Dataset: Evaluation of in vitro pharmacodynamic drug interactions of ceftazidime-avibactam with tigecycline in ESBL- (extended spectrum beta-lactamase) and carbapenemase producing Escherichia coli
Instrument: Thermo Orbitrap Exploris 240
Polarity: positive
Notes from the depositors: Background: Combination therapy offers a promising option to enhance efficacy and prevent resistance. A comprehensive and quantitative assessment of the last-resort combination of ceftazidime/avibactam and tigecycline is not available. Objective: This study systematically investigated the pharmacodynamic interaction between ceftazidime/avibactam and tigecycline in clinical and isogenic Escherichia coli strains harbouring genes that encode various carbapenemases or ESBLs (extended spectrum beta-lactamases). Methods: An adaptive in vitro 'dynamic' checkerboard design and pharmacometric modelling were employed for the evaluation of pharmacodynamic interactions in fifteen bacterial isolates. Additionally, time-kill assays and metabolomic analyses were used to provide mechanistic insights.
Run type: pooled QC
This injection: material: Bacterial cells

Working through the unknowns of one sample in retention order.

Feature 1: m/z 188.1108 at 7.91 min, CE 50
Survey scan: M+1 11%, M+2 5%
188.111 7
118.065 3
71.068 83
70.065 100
[M+H]+ of C8H14N2O3; a weak lead is Alanyl-proline, CC(N)C(=O)N1CCCC1C(=O)O or something close to it. Class: Carboxylic acids and derivatives. What was isolated is the M+1 isotope of that ion. Estimated probability 0.57.

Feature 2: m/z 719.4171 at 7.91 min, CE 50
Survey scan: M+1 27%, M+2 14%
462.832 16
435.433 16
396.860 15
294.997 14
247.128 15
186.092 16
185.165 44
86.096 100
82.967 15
C32H59N6O12+; most likely C16H29N3O6 as [2M+H]+. No structure assigned. Another ion of the same compound would help confirm this. Estimated probability 0.87.
Assigned peaks: 247.128 C10H19N2O5+; 186.092 C12H12NO+; 185.165 C10H21N2O+; 86.096 C5H12N+

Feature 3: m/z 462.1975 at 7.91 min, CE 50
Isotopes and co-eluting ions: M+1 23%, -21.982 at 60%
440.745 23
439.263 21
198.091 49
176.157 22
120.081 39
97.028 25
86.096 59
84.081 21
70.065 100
Fragments with one fitting formula: 120.081 C8H10N+, 97.028 C5H5O2+, 86.096 C5H12N+, 84.081 C5H10N+, 70.065 C4H8N+. Possible markers: 120.081 (phenylalanine immonium), 86.096 (leucine or isoleucine immonium), 84.081 (lysine or pipecolate immonium).
